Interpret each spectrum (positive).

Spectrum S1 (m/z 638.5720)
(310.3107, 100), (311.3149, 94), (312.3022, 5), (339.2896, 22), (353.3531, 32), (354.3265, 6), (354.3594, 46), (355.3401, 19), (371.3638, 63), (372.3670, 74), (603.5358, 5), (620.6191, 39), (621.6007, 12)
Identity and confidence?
Best ion formula, uncertain: C39H76NO5+. Eluted at 61.5 min.

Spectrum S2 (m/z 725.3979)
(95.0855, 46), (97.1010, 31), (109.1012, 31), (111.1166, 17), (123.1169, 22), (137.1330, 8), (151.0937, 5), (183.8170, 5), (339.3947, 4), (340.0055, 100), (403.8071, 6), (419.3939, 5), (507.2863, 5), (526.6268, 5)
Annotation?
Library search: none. No confident formula. Small ions: 137.1330 C10H17+, 123.1169 C9H15+, 111.1166 C8H15+, 109.1012 C8H13+, 97.1010 C7H13+, 95.0855 C7H11+. Eluted at 62.3 min.

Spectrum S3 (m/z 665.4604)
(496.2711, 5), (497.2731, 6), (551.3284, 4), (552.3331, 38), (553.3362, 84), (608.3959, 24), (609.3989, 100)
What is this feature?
Best ion formula, uncertain: C42H64O4P+. What was isolated is the M+2 isotope of that ion. Eluted at 60.1 min.

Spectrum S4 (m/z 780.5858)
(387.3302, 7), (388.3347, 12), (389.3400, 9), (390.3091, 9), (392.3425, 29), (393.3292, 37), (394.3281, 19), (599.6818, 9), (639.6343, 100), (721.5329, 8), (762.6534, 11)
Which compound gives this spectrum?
Best ion formula, uncertain: C45H81NO7P+. What was isolated is the M+2 isotope of that ion. Eluted at 60.0 min.

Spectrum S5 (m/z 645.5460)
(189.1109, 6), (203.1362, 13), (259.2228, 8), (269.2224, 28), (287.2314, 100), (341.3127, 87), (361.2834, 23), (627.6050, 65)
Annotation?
The ion is C41H73O5+. Much of the strong signal is not assigned to this ion. Eluted at 61.7 min.

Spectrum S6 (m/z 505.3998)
(95.0855, 100) "C7H11+", (97.1009, 63) "C7H13+", (109.1012, 97) "C8H13+", (111.1169, 33) "C8H15+", (121.1017, 26) "C9H13+", (123.1167, 76) "C9H15+", (124.9997, 37), (130.1124, 20), (137.1328, 39) "C10H17+", (163.0155, 49), (163.1468, 29), (439.4782, 18), (455.4654, 37), (480.4932, 19)
What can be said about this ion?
Best ion formula, uncertain: C30H53N2O4+. A better scan would help confirm this. Eluted at 59.9 min.

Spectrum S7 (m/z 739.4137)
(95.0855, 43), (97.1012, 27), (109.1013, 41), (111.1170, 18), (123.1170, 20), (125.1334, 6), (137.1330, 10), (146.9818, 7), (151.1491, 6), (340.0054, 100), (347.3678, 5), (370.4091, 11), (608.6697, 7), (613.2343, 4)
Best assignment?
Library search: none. No confident formula. Small ions: 151.1491 C11H19+, 137.1330 C10H17+, 125.1334 C9H17+, 123.1170 C9H15+, 111.1170 C8H15+, 109.1013 C8H13+, 97.1012 C7H13+, 95.0855 C7H11+. Eluted at 63.3 min.

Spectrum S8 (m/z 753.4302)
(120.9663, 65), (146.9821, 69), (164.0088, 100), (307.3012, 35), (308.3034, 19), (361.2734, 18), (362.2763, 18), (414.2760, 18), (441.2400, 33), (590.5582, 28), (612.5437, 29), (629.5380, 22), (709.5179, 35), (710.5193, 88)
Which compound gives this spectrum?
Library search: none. No confident formula. Eluted at 62.0 min.

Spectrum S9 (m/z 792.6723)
(252.2696, 13) "C17H34N+", (264.2691, 100) "C18H34N+", (265.2725, 10), (282.2799, 13) "C18H36NO+", (614.6251, 5) "C42H80NO+ (C6H10O6 lost)"
What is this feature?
Likely the lipid HexCer 42:2;O2 (C48H91NO8, [M+H-H2O]+). Eluted at 61.3 min.

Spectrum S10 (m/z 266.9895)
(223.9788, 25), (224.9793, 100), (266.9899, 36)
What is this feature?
Likely inorganic or metal-containing ion. Eluted at 63.1 min.

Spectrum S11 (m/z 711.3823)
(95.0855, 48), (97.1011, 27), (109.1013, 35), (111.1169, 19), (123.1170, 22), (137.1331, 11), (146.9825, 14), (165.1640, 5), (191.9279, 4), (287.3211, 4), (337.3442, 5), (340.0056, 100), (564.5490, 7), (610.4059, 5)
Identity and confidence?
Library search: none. No confident formula. Small ions: 137.1331 C10H17+, 123.1170 C9H15+, 111.1169 C8H15+, 109.1013 C8H13+, 97.1011 C7H13+, 95.0855 C7H11+. Eluted at 60.8 min.

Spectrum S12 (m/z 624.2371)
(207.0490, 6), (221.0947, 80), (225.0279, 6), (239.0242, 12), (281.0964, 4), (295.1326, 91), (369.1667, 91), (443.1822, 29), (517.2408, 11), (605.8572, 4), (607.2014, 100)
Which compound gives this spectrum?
Likely siloxane background ion. A better scan would help confirm this. Eluted at 61.7 min.

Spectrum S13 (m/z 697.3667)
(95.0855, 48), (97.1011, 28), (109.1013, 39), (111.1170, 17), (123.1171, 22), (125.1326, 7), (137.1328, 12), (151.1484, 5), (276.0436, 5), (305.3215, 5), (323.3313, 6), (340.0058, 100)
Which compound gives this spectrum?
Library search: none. No confident formula. Small ions: 137.1328 C10H17+, 125.1326 C9H17+, 123.1171 C9H15+, 111.1170 C8H15+, 109.1013 C8H13+, 97.1011 C7H13+, 95.0855 C7H11+. Eluted at 59.1 min.

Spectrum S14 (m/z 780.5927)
(361.2721, 22), (389.3438, 26) "C26H45O2+", (392.3068, 63), (420.3464, 100) "C26H46NO3+", (639.5876, 8), (721.5234, 8), (762.6651, 19)
What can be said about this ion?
The ion is C45H83NO7P+. Likely class: Glycerophospholipids. A better scan would help confirm this. Eluted at 62.2 min.

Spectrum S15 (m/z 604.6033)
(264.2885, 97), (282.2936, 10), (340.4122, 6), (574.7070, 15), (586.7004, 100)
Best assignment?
Likely inorganic or metal-containing ion. Eluted at 61.4 min.

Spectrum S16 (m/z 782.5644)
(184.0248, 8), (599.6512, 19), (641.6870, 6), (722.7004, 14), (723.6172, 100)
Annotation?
The ion is C42H82NNaO8P+. A better scan would help confirm this. Much of the strong signal is not assigned to this ion. Eluted at 60.3 min.

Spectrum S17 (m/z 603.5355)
(93.0699, 14) "C7H9+", (95.0855, 60) "C7H11+", (97.1012, 35) "C7H13+", (107.0857, 13) "C8H11+", (109.1014, 41) "C8H13+", (111.1170, 16) "C8H15+", (121.1014, 43) "C9H13+", (123.1171, 19) "C9H15+", (135.1172, 46) "C10H15+", (149.1329, 23) "C11H17+", (247.2427, 20) "C18H31+", (264.2692, 58), (265.2692, 44), (603.5356, 100) "C39H71O4+ precursor"
What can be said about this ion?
Best ion formula, uncertain: C39H71O4+. A better scan would help confirm this. Eluted at 61.6 min.

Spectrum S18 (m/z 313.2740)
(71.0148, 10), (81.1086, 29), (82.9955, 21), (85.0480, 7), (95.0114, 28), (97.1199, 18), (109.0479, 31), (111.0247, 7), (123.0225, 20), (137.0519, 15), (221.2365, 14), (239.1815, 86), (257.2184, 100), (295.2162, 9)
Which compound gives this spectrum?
The ion is C19H37O3+. A better scan would help confirm this. Much of the strong signal is not assigned to this ion. Eluted at 61.0 min.

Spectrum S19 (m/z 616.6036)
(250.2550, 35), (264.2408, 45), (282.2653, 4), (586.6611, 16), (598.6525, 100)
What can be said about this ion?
The ion is C41H78NO2+. A better scan would help confirm this. Much of the strong signal is not assigned to this ion. Eluted at 62.9 min.

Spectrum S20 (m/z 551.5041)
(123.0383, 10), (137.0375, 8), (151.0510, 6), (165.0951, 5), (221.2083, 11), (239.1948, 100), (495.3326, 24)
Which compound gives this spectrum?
Best ion formula, uncertain: C35H67O4+. A better scan would help confirm this. Much of the strong signal is not assigned to this ion. Eluted at 61.0 min.

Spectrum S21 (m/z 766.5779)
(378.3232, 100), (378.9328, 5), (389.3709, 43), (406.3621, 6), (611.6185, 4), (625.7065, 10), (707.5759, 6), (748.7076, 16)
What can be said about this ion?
The ion is C44H81NO7P+. A better scan would help confirm this. Eluted at 59.5 min.

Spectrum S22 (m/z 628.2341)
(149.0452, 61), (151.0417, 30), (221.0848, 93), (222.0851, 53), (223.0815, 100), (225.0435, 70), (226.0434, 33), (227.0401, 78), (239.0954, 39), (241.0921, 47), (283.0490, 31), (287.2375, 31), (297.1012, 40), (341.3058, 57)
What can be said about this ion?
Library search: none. No confident formula. Eluted at 61.7 min.

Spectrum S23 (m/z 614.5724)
(100.0470, 5), (132.9751, 7), (133.0852, 7), (155.0572, 6), (206.0429, 6), (235.2589, 6), (243.9512, 6), (264.2689, 100) "C18H34N+", (292.3007, 35) "C20H38N+", (357.0342, 6), (469.5191, 7)
Identity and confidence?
Best ion formula, uncertain: C37H76NO5+. A better scan would help confirm this. Eluted at 63.3 min.

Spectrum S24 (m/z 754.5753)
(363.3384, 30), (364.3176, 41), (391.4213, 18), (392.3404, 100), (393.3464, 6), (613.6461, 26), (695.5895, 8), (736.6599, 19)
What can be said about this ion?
Best ion formula, uncertain: C43H81NO7P+. A better scan would help confirm this. Eluted at 60.2 min.

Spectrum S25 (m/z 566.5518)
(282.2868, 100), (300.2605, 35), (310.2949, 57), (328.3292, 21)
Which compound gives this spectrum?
The ion is C36H72NO3+. A better scan would help confirm this. Much of the strong signal is not assigned to this ion. Eluted at 61.7 min.

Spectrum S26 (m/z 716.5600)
(325.2540, 5) "C23H33O+", (339.2739, 26), (378.2755, 100) "C19H41NO4P+", (392.3000, 25), (698.5912, 15)
What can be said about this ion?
C40H79NO7P+; most likely C40H78NO7P as [M+H]+. No structure assigned. Likely class: Glycerophospholipids. A better scan would help confirm this. Eluted at 60.0 min.

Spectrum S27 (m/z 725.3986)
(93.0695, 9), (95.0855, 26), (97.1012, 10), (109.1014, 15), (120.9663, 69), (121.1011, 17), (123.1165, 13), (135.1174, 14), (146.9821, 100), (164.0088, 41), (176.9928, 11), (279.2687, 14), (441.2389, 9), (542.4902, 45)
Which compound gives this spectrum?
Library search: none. No confident formula. Small ions: 135.1174 C10H15+, 123.1165 C9H15+, 121.1011 C9H13+, 109.1014 C8H13+, 97.1012 C7H13+, 95.0855 C7H11+, 93.0695 C7H9+. Eluted at 59.2 min.

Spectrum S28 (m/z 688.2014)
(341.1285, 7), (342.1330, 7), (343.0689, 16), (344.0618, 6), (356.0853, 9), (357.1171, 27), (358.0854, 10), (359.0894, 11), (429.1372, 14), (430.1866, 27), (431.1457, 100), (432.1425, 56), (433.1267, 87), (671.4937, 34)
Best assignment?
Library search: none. Candidate ion formulas, none certain: C29H39NO16P+ (score 0.15, explains 84%). Eluted at 61.2 min.

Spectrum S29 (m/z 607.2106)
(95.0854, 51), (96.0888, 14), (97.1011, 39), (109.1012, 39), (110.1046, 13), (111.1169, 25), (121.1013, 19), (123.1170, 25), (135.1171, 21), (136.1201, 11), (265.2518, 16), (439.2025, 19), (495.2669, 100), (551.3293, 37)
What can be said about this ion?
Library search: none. No confident formula. Small ions: 135.1171 C10H15+, 123.1170 C9H15+, 121.1013 C9H13+, 111.1169 C8H15+, 109.1012 C8H13+, 97.1011 C7H13+, 95.0854 C7H11+. Eluted at 61.8 min.

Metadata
Sample origin: Homo sapiens
MS platform: LTQ Orbitrap Velos
Sample: method: lipidomics LC-MS/MS, positive mode, HSS T3, LTQ Orbitrap Velos; treatment: mock infection (no virus); time: 12 h; material: primary lung fibroblasts
Title: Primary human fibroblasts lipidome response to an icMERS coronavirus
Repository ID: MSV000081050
